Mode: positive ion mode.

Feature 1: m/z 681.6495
645.6283, 100.0% [C42H81N2O2+ (2 H2O lost)]
381.3834, 80.5% [C24H49N2O+]
364.3570, 19.9% [C24H46NO+]
100.1116, 12.8% [C6H14N+]
384.3253, 2.2%
Assignment: Tentatively CCCCCCC(O)CCCCCCCCCCC(=O)NCCCCCCNC(=O)CCCCCCCCCCC(O)CCCCCC or a related isomer (C42H84N2O4, [M+H]+). RT = 31.0 min.
Candidates for C42H84N2O4 [M+H]+, with the chance of each: 0.58 CCCCCCC(O)CCCCCCCCCCC(=O)NCCCCCCNC(=O)CCCCCCCCCCC(O)CCCCCC; 0.42 other

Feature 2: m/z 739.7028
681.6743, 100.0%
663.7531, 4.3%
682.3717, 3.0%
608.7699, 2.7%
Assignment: Tentative formulas, best first: C49H91N2O2+ 0.11. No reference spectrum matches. RT = 31.0 min

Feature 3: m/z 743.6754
685.6241, 100.0% [C47H82NaO+ (C2H6N2 lost)]
667.6520, 67.0%
725.6102, 13.5%
674.3427, 10.1%
675.3441, 4.2%
726.5480, 3.2%
724.5491, 2.2%
Assignment: Ion formula C49H88N2NaO+; adduct and structure open. A better scan would help confirm this. RT = 31.1 min

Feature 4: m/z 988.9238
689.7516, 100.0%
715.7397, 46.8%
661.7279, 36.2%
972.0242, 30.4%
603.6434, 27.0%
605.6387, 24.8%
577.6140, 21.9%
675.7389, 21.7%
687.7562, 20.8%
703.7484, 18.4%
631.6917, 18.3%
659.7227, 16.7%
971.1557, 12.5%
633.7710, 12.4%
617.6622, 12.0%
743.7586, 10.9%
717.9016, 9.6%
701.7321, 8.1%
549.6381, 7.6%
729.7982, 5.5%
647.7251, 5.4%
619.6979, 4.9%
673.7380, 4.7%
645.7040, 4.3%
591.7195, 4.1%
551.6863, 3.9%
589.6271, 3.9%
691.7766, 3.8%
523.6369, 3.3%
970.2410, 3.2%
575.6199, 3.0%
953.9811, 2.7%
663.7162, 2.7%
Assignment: Ion formula C63H122NO6+; adduct and structure open. RT = 31.2 min

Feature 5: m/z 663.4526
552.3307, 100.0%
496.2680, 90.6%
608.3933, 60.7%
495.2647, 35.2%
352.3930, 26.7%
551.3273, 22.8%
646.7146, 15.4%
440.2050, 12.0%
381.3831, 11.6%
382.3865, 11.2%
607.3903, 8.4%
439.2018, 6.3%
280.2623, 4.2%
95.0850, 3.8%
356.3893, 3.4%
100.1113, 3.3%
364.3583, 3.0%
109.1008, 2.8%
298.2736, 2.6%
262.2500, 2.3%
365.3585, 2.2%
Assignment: Ion formula C42H64O4P+; adduct and structure open. Much of the strong signal is not assigned to this ion. RT = 31.2 min

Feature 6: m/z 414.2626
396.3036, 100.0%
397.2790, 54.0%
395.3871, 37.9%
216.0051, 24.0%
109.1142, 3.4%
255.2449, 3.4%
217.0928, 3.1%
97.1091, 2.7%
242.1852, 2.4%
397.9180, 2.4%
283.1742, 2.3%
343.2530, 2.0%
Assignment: Ion formula C25H36NO4+; adduct and structure open. A better scan would help confirm this. Much of the strong signal is not assigned to this ion. RT = 31.2 min

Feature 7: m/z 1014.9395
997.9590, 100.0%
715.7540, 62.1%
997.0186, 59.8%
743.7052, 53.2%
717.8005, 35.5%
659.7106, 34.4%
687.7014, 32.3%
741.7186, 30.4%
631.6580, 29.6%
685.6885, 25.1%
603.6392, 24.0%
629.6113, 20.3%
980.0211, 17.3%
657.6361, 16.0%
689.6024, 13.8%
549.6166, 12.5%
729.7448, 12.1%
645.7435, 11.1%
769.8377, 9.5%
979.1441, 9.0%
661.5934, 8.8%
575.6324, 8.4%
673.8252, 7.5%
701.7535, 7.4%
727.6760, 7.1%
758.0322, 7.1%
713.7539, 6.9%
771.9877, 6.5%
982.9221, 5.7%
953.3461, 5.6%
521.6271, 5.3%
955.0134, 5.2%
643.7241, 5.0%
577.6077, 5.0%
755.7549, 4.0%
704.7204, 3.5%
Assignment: Best ion formula, uncertain: C65H124NO6+. RT = 31.3 min

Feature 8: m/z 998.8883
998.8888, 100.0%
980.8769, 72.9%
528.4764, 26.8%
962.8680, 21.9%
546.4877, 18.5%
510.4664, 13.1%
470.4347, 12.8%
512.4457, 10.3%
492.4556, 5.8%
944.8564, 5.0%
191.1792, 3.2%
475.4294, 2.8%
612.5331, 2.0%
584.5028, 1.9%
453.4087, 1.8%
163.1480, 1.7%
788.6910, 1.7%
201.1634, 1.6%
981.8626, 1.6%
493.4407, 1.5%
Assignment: Neutral losses: H2O to 980.8769, 2 H2O to 962.8680. No formula scored well. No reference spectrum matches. RT = 31.4 min

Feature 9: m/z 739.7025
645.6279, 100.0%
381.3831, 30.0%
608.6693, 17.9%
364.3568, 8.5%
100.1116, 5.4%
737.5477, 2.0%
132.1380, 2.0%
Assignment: By mass alone: 100.1116 C6H14N+. Tentative formulas, best first: C49H91N2O2+ 0.47. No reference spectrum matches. RT = 31.4 min

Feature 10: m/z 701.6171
384.3257, 100.0% [C26H42NO+]
401.3520, 24.1% [C26H45N2O+]
355.2992, 11.1% [C25H39O+]
131.0854, 4.2% [C10H11+]
105.0695, 3.9%
367.2991, 3.8%
117.0696, 2.2%
Assignment: Tentatively CCCCCCC(O)CCCCCCCCCCC(=O)NCc1cccc(CNC(=O)CCCCCCCCCCC(O)CCCCCC)c1 or a related isomer (C44H80N2O4, [M+H]+). Likely class: Fatty Acyls. RT = 31.7 min.
Candidates for C44H80N2O4 [M+H]+, with the chance of each: 0.53 CCCCCCC(O)CCCCCCCCCCC(=O)NCc1cccc(CNC(=O)CCCCCCCCCCC(O)CCCCCC)c1; 0.47 other

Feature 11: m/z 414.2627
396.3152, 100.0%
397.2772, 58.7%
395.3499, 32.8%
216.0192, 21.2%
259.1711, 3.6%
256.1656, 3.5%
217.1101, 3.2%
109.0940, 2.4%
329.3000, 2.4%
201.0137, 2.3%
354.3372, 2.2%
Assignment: Ion formula C25H36NO4+; adduct and structure open. A better scan would help confirm this. Much of the strong signal is not assigned to this ion. RT = 31.9 min

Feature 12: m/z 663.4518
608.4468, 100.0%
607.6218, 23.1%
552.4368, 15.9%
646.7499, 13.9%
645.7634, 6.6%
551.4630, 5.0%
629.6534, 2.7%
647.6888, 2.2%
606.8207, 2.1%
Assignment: Ion formula C42H64O4P+; adduct and structure open. A better scan would help confirm this. Much of the strong signal is not assigned to this ion. RT = 31.9 min

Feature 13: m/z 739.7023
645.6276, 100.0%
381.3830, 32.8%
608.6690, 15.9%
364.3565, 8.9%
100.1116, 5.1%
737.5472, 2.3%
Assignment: By mass alone: 100.1116 C6H14N+. Tentative formulas, best first: C49H91N2O2+ 0.47. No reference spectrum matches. RT = 32.1 min

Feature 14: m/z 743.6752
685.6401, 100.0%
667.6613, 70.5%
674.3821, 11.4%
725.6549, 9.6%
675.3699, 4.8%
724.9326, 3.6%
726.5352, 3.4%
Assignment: Best ion formula, uncertain: C49H88N2NaO+. A better scan would help confirm this. RT = 32.1 min

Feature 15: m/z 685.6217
386.3408, 100.0% [C26H44NO+]
384.3256, 64.7% [C26H42NO+]
401.3518, 14.0% [C26H45N2O+]
403.3671, 11.8% [C26H47N2O+]
105.0694, 7.7% [C8H9+]
355.2989, 6.7% [C25H39O+]
131.0853, 3.6%
667.6438, 3.4%
282.2787, 3.0%
367.2979, 2.4%
Assignment: Best ion formula, uncertain: C44H81N2O3+. RT = 32.1 min.
Candidates for C44H80N2O3 [M+H]+, with the chance of each: 0.15 CCCCCCCCCCCCCCCCCC(=O)NCc1cccc(CNC(=O)CCCCCCCCCCC(O)CCCCCC)c1; 0.04 CCCCCCCCCCCCCCCCCC(=O)NCc1ccc(CNC(=O)CCCCCCCCCCC(O)CCCCCC)cc1 (in silico); 0.81 other

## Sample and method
Source given for the study: soil microbial community
Instrument: LTQ Orbitrap Velos Pro
Material: arid grassland soil
Treatment: dry soil, no rewetting
Method: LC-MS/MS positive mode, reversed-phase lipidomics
Time: 0 min after wet-up
Title: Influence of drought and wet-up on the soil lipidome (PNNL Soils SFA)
Tags: soil lipidomics, drought, wet-up
Repository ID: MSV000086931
